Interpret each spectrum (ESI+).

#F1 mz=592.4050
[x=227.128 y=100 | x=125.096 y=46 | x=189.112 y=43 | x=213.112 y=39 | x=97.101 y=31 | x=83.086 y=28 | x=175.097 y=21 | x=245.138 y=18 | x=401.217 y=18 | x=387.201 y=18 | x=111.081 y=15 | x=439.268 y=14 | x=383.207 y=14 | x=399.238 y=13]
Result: By mass alone: 125.096 C8H13O+, 111.081 C7H11O+, 97.101 C7H13+, 83.086 C6H11+. Eluted at 291 s.

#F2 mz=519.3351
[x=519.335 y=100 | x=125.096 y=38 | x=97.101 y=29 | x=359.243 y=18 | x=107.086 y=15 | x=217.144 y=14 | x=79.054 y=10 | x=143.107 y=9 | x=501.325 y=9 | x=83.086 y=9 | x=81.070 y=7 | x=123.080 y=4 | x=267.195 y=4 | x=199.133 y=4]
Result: Neutral losses: H2O to 501.325. By mass alone: 143.107 C8H15O2+, 125.096 C8H13O+, 123.080 C8H11O+, 107.086 C8H11+, 97.101 C7H13+, 83.086 C6H11+, 81.070 C6H9+, 79.054 C6H7+. Candidate ion formulas, none certain: C27H51O7S+ (90% of fragment height). Eluted at 293 s.

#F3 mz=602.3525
[x=170.118 y=100 <C9H16NO2+> | x=227.128 y=56 <C12H19O4+> | x=125.096 y=40 <C8H13O+> | x=107.086 y=27 <C8H11+> | x=414.249 y=26 <C21H36NO7+> | x=189.112 y=22 <C9H17O4+> | x=97.101 y=21 <C7H13+> | x=153.091 y=18 <C9H13O2+> | x=135.080 y=14 <C9H11O+> | x=397.222 y=14 <C21H33O7+> | x=171.101 y=13 <C9H15O3+> | x=152.107 y=11 <C9H14NO+> | x=415.231 y=10 | x=99.044 y=10 <C5H7O2+>]
Result: Tentative composition C30H52NO11+. (p = 0.67). Eluted at 294 s.

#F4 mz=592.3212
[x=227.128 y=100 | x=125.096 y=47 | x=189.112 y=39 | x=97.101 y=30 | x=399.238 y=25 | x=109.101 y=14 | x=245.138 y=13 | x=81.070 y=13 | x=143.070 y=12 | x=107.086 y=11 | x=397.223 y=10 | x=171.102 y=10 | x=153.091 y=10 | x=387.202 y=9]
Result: By mass alone: 171.102 C9H15O3+, 143.070 C7H11O3+, 125.096 C8H13O+, 109.101 C8H13+, 107.086 C8H11+, 97.101 C7H13+, 81.070 C6H9+. Candidate ion formulas, none certain: C28H47N3NaO9+ (100% of fragment height). Eluted at 294 s.

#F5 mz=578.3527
[x=125.096 y=100 <C8H13O+> | x=189.112 y=74 <C9H17O4+> | x=227.128 y=71 <C12H19O4+> | x=97.101 y=71 <C7H13+> | x=83.086 y=65 <C6H11+> | x=175.097 y=44 <C8H15O4+> | x=111.081 y=39 <C7H11O+> | x=213.112 y=37 <C11H17O4+> | x=355.211 y=35 <C19H31O6+> | x=543.318 y=27 <C28H47O10+ (loss of H2O + NH3)> | x=373.223 y=27 <C19H33O7+> | x=245.138 y=24 <C12H21O5+> | x=107.086 y=23 <C8H11+> | x=401.217 y=22 <C20H33O8+>]
Result: Tentative composition C28H52NO11+. Eluted at 295 s.

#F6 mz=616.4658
[x=117.091 y=100 <C6H13O2+> | x=175.133 y=31 <C9H19O3+> | x=115.075 y=21 <C6H11O2+> | x=123.081 y=18 <C8H11O+> | x=233.175 y=15 <C12H25O4+> | x=125.096 y=12 <C8H13O+> | x=227.128 y=11 <C12H19O4+> | x=95.086 y=10 <C7H11+> | x=99.044 y=9 <C5H7O2+> | x=81.070 y=9 <C6H9+> | x=107.086 y=7 <C8H11+> | x=93.070 y=6 <C7H9+> | x=97.065 y=6 <C6H9O+> | x=153.091 y=5 <C9H13O2+>]
Result: Tentatively PPG (10), CC(O)COC(C)COC(C)COC(C)COC(C)COC(C)COC(C)COC(C)COC(C)COC(C)CO (C30H62O11, [M+NH4]+). (p = 0.68). Eluted at 297 s.
Structure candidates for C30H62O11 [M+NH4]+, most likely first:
- PPG (10), CC(O)COC(C)COC(C)COC(C)COC(C)COC(C)COC(C)COC(C)COC(C)COC(C)CO: 0.68
- CC(O)COC(C)COC(C)COC(C)COC(C)COCC(C)OCC(C)OCC(C)OCC(C)OCC(C)O: 0.07
- not listed: 0.25

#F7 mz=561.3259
[x=125.096 y=100 <C8H13O+> | x=97.101 y=58 <C7H13+> | x=227.128 y=58 <C12H19O4+> | x=189.112 y=44 <C9H17O4+> | x=83.086 y=43 <C6H11+> | x=543.323 y=31 | x=175.096 y=29 <C8H15O4+> | x=111.081 y=24 <C7H11O+> | x=121.101 y=22 <C9H13+> | x=445.256 y=22 | x=107.085 y=22 <C8H11+> | x=525.309 y=20 | x=213.111 y=20 <C11H17O4+> | x=373.223 y=20 <C19H33O7+>]
Result: Tentative composition C28H49O11+. Eluted at 298 s.

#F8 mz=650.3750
[x=227.128 y=100 <C12H19O4+> | x=189.112 y=63 <C9H17O4+> | x=125.096 y=61 <C8H13O+> | x=97.101 y=38 <C7H13+> | x=445.245 y=29 <C22H37O9+> | x=109.101 y=23 <C8H13+> | x=427.234 y=23 <C22H35O8+> | x=397.223 y=22 <C21H33O7+> | x=415.233 y=22 <C21H35O8+> | x=399.238 y=21 <C21H35O7+> | x=173.117 y=20 <C9H17O3+> | x=171.101 y=18 <C9H15O3+> | x=569.332 y=18 <C30H49O10+ (loss of CH7NO3)> | x=245.139 y=15 <C12H21O5+>]
Result: Tentative composition C31H56NO13+. Eluted at 299 s.

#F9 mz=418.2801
[x=109.101 y=100 <C8H13+> | x=229.144 y=90 <C12H21O4+> | x=383.243 y=45 <C21H35O6+ (loss of H2O + NH3)> | x=173.117 y=41 <C9H17O3+> | x=129.055 y=31 <C6H9O3+> | x=201.112 y=27 <C10H17O4+> | x=111.044 y=26 <C6H7O2+> | x=183.102 y=15 <C10H15O3+> | x=155.107 y=14 <C9H15O2+> | x=101.060 y=9 <C5H9O2+> | x=119.086 y=8 <C9H11+> | x=147.065 y=8 <C6H11O4+> | x=95.086 y=6 <C7H11+> | x=81.070 y=5 <C6H9+>]
Result: Tentative composition C21H40NO7+. (p = 0.56). Eluted at 301 s.

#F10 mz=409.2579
[x=409.259 y=100 <C23H37O6+ precursor> | x=127.112 y=14 <C8H15O+> | x=99.044 y=13 <C5H7O2+> | x=93.070 y=11 <C7H9+> | x=125.096 y=10 <C8H13O+> | x=107.086 y=10 <C8H11+> | x=123.080 y=10 <C8H11O+> | x=161.096 y=9 <C11H13O+> | x=119.086 y=9 <C9H11+> | x=109.101 y=8 <C8H13+> | x=135.117 y=8 <C10H15+> | x=95.049 y=8 <C6H7O+> | x=203.107 y=7 <C13H15O2+> | x=153.091 y=7 <C9H13O2+>]
Result: Tentative composition C23H37O6+. A better scan would help confirm this. (p = 0.87). Eluted at 301 s.

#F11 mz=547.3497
[x=125.096 y=100 <C8H13O+> | x=97.101 y=74 <C7H13+> | x=189.112 y=60 <C9H17O4+> | x=387.238 y=38 <C20H35O7+> | x=107.086 y=26 <C8H11+> | x=83.086 y=22 <C6H11+> | x=79.054 y=19 <C6H7+> | x=245.138 y=18 <C12H21O5+> | x=369.227 y=18 <C20H33O6+> | x=359.244 y=17 <C19H35O6+> | x=227.128 y=16 <C12H19O4+> | x=143.107 y=15 <C8H15O2+> | x=153.091 y=14 <C9H13O2+> | x=217.144 y=12 <C11H21O4+>]
Result: Ion C28H51O10+, likely [M+H]+ of C28H50O10; structure open. (p = 0.83). Eluted at 302 s.

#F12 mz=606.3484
[x=227.128 y=100 <C12H19O4+> | x=125.096 y=61 <C8H13O+> | x=189.112 y=55 <C9H17O4+> | x=213.112 y=46 <C11H17O4+> | x=97.101 y=41 <C7H13+> | x=401.217 y=38 <C20H33O8+> | x=83.086 y=36 <C6H11+> | x=383.207 y=32 <C20H31O7+> | x=175.097 y=25 <C8H15O4+> | x=415.233 y=18 <C21H35O8+> | x=153.091 y=18 <C9H13O2+> | x=397.222 y=18 <C21H33O7+> | x=111.080 y=17 <C7H11O+> | x=553.300 y=17 <C29H45O10+ (loss of 2 H2O + NH3)>]
Result: Tentative composition C29H52NO12+. Eluted at 303 s.

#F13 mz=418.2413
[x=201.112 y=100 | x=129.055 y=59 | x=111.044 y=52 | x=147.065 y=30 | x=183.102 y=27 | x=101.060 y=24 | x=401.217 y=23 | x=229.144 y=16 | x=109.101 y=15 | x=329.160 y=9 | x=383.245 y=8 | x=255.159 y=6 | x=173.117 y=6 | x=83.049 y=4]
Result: By mass alone: 173.117 C9H17O3+, 147.065 C6H11O4+, 129.055 C6H9O3+, 111.044 C6H7O2+, 109.101 C8H13+, 101.060 C5H9O2+. Candidate ion formulas, none certain: C18H37NNaO8+ (88% of fragment height). Eluted at 303 s.

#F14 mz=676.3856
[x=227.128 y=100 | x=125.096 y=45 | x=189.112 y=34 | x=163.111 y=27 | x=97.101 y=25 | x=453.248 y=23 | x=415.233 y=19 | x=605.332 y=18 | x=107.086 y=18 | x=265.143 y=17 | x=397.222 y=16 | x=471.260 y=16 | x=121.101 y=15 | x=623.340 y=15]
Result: By mass alone: 163.111 C11H15O+, 125.096 C8H13O+, 121.101 C9H13+, 107.086 C8H11+, 97.101 C7H13+. Eluted at 305 s.

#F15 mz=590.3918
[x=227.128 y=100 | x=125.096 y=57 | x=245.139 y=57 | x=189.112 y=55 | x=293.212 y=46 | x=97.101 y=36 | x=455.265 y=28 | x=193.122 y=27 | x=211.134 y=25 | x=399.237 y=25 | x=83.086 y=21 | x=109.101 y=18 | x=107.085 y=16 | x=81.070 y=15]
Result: By mass alone: 125.096 C8H13O+, 109.101 C8H13+, 107.085 C8H11+, 97.101 C7H13+, 83.086 C6H11+, 81.070 C6H9+. Candidate ion formulas, none certain: C30H56NO10+ (95% of fragment height). Eluted at 305 s.

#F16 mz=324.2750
[x=89.060 y=100 <C4H9O2+> | x=195.123 y=57 <C8H19O5+> | x=133.086 y=44 <C6H13O3+> | x=278.219 y=27 | x=93.070 y=14 <C7H9+> | x=307.248 y=13 <C16H35O5+ (loss of NH3)> | x=177.112 y=11 <C8H17O4+> | x=81.070 y=10 <C6H9+> | x=107.071 y=8 <C4H11O3+> | x=107.086 y=8 <C8H11+> | x=151.096 y=8 <C6H15O4+> | x=95.086 y=7 <C7H11+> | x=79.054 y=7 <C6H7+> | x=109.101 y=7 <C8H13+>]
Result: Tentatively CCCCCCCCOCCOCCOCCOCCO (C16H34O5, [M+NH4]+). (p = 0.58). Eluted at 306 s.
Structure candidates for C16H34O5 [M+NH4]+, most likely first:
- CCCCCCCCOCCOCCOCCOCCO: 0.58
- not listed: 0.42

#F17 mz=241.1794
[x=81.070 y=100 <C6H9+> | x=93.070 y=81 <C7H9+> | x=149.133 y=53 <C11H17+ (loss of C3H8O3)> | x=107.086 y=42 <C8H11+> | x=159.117 y=40 <C12H15+ (loss of C2H10O3)> | x=135.117 y=33 <C10H15+> | x=79.055 y=33 <C6H7+> | x=95.085 y=30 <C7H11+> | x=133.101 y=29 | x=83.086 y=21 <C6H11+> | x=195.138 y=21 <C12H19O2+ (loss of C2H6O)> | x=91.054 y=21 <C7H7+> | x=121.101 y=20 <C9H13+> | x=131.086 y=19 <C10H11+>]
Result: Tentatively the lipid FA 12:2;O ethyl ester (C14H24O3, [M+H]+). (p = 0.58). Eluted at 307 s.

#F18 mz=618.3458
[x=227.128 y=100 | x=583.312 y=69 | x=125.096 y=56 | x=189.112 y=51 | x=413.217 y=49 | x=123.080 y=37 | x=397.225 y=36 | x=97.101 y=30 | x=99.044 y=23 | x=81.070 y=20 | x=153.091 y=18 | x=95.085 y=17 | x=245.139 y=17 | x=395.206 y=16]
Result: By mass alone: 153.091 C9H13O2+, 125.096 C8H13O+, 123.080 C8H11O+, 99.044 C5H7O2+, 97.101 C7H13+, 95.085 C7H11+, 81.070 C6H9+. Eluted at 307 s.

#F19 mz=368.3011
[x=89.060 y=100 <C4H9O2+ (*CCOCCO)> | x=133.086 y=57 <C6H13O3+ (*CCOCCOCCO)> | x=239.149 y=36 <C10H23O6+ (*OCCOCCOCCOCCOCCO)> | x=351.275 y=16 <C18H39O6+ (loss of NH3)> | x=177.112 y=8 <C8H17O4+ (*CCOCCOCCOCCO)> | x=151.097 y=5 <C6H15O4+ (*OCCOCCOCCO)> | x=195.122 y=4 <C8H19O5+ (*OCCOCCOCCOCCO)>]
Result: [M+NH4]+ of C18H38O6, probably 3,6,9,12,15-Pentaoxatricosan-1-ol, CCCCCCCCOCCOCCOCCOCCOCCO. (p = 0.71). Eluted at 308 s.
Structure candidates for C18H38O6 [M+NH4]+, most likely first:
- 3,6,9,12,15-Pentaoxatricosan-1-ol, CCCCCCCCOCCOCCOCCOCCOCCO: 0.71
- not listed: 0.29

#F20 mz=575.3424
[x=125.096 y=100 <C8H13O+> | x=189.112 y=72 <C9H17O4+> | x=97.101 y=66 <C7H13+> | x=227.128 y=65 <C12H19O4+> | x=387.238 y=31 <C20H35O7+> | x=369.228 y=29 <C20H33O6+> | x=107.086 y=22 <C8H11+> | x=83.086 y=19 <C6H11+> | x=153.091 y=17 <C9H13O2+> | x=415.233 y=17 <C21H35O8+> | x=171.102 y=16 <C9H15O3+> | x=539.323 y=16 <C29H47O9+ (loss of 2 H2O)> | x=245.138 y=15 <C12H21O5+> | x=557.333 y=12 <C29H49O10+ (loss of H2O)>]
Result: Tentative composition C29H51O11+. Eluted at 308 s.

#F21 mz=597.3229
[x=597.324 y=100 <C29H50NaO11+ precursor> | x=409.220 y=17 <C20H34NaO7+> | x=211.094 y=12 <C9H16NaO4+> | x=227.128 y=11 <C12H19O4+> | x=125.096 y=10 <C8H13O+> | x=97.101 y=9 <C7H13+> | x=437.214 y=8 <C21H34NaO8+> | x=189.112 y=6 <C9H17O4+> | x=183.099 y=5 <C8H16NaO3+> | x=107.085 y=4 <C8H11+> | x=249.109 y=3 <C12H18NaO4+> | x=79.054 y=3 <C6H7+> | x=83.086 y=3 <C6H11+> | x=135.080 y=2 <C9H11O+>]
Result: Tentative composition C29H50NaO11+. Eluted at 308 s.

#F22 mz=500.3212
[x=89.060 y=100 <C4H9O2+> | x=133.086 y=49 <C6H13O3+> | x=195.102 y=15 <C11H15O3+> | x=177.112 y=13 <C8H17O4+> | x=167.107 y=11 <C10H15O2+> | x=371.228 y=8 | x=295.190 y=8 <C17H27O4+> | x=483.353 y=7 | x=183.102 y=7 <C10H15O3+> | x=277.180 y=6 <C17H25O3+> | x=125.096 y=6 <C8H13O+> | x=87.044 y=5 <C4H7O2+> | x=153.091 y=5 <C9H13O2+> | x=151.112 y=5 <C10H15O+>]
Result: Ion C26H46NO8+, likely [M+NH4]+ of C26H42O8; structure open. This ion alone may not settle the call. (p = 0.77). Eluted at 309 s.

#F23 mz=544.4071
[x=89.060 y=100 <C4H9O2+> | x=133.086 y=51 <C6H13O3+> | x=177.112 y=13 <C8H17O4+> | x=87.044 y=6 <C4H7O2+> | x=415.254 y=5 <C18H39O10+> | x=527.379 y=5 <C26H55O10+ (loss of NH3)>]
Result: Tentatively CCCCCCCCOCCOCCOCCOCCOCCOCCOCCOCCOCCO (C26H54O10, [M+NH4]+). Likely class: Organooxygen compounds. (p = 0.66). Eluted at 311 s.
Structure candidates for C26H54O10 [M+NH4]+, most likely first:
- CCCCCCCCOCCOCCOCCOCCOCCOCCOCCOCCOCCO: 0.66
- CCCCC(CC)COCCOCCOCCOCCOCCOCCOCCOCCOCCO: 0.04
- not listed: 0.30

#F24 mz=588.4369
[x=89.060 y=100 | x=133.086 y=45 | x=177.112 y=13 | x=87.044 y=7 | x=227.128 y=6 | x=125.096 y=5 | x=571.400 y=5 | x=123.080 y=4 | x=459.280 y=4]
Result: By mass alone: 133.086 C6H13O3+, 89.060 C4H9O2+, 87.044 C4H7O2+. Eluted at 312 s.

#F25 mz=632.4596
[x=89.060 y=100 <C4H9O2+> | x=133.086 y=44 <C6H13O3+> | x=177.112 y=13 <C8H17O4+> | x=87.044 y=9 <C4H7O2+> | x=615.431 y=5 <C30H63O12+ (loss of NH3)>]
Result: Tentatively CCCCCCCCOCCOCCOCCOCCOCCOCCOCCOCCOCCOCCOCCO (C30H62O12, [M+NH4]+). (p = 0.60). Eluted at 312 s.
Structure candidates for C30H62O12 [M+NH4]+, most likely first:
- CCCCCCCCOCCOCCOCCOCCOCCOCCOCCOCCOCCOCCOCCO: 0.60
- not listed: 0.40

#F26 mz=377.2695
[x=107.085 y=100 <C8H11+> | x=125.096 y=92 <C8H13O+> | x=99.044 y=87 <C5H7O2+> | x=163.112 y=86 <C11H15O+> | x=149.096 y=75 <C10H13O+> | x=95.086 y=74 <C7H11+> | x=147.117 y=74 <C11H15+> | x=105.070 y=72 <C8H9+> | x=109.065 y=71 <C7H9O+> | x=119.086 y=71 <C9H11+> | x=189.127 y=70 <C13H17O+> | x=145.101 y=70 <C11H13+> | x=123.080 y=69 <C8H11O+> | x=165.127 y=63 <C11H17O+>]
Result: Tentative composition C23H37O4+. A better scan would help confirm this. (p = 0.78). Eluted at 312 s.

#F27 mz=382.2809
[x=103.039 y=100 <C4H7O3+> | x=103.075 y=71 <C5H11O2+> | x=89.060 y=42 <C4H9O2+> | x=133.086 y=19 <C6H13O3+> | x=87.044 y=16 <C4H7O2+> | x=365.251 y=12 | x=121.086 y=10 <C5H13O3+> | x=253.127 y=8 | x=157.160 y=7 <C10H21O+> | x=207.123 y=7 <C9H19O5+> | x=131.070 y=7 <C6H11O3+> | x=95.049 y=7 <C6H7O+> | x=267.050 y=6]
Result: Tentative composition C18H40NO7+. (p = 0.71). Eluted at 313 s.

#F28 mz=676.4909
[x=89.060 y=100 | x=133.086 y=46 | x=227.128 y=34 <C12H19O4+> | x=125.096 y=23 <C8H13O+> | x=189.112 y=23 <C9H17O4+> | x=117.091 y=17 <C6H13O2+> | x=97.101 y=13 <C7H13+> | x=245.139 y=12 <C12H21O5+> | x=453.247 y=11 | x=623.344 y=10 | x=87.044 y=10 <C4H7O2+> | x=184.073 y=9 <C5H15NO4P+> | x=415.233 y=9 | x=107.086 y=8 <C8H11+>]
Result: Tentative composition C36H71NO8P+. The call may need more than this one scan. (p = 0.71). Eluted at 313 s.

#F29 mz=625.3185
[x=625.319 y=100 <C30H50NaO12+ precursor> | x=211.094 y=31 <C9H16NaO4+> | x=437.215 y=30 <C21H34NaO8+> | x=227.128 y=12 <C12H19O4+> | x=125.096 y=11 <C8H13O+> | x=97.101 y=7 <C7H13+> | x=189.112 y=5 <C9H17O4+> | x=107.085 y=5 <C8H11+> | x=93.070 y=4 <C7H9+> | x=171.102 y=2 <C9H15O3+> | x=111.080 y=2 <C7H11O+> | x=149.096 y=2 <C10H13O+> | x=87.094 y=2 | x=269.279 y=2]
Result: Tentative composition C30H50NaO12+. Eluted at 313 s.

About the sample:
Source given for the study: Homo sapiens
Instrument: Q Exactive
Preparation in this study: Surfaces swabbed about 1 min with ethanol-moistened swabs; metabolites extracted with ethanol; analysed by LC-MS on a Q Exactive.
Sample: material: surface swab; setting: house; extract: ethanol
Title: Homechem LCMS data
Accession: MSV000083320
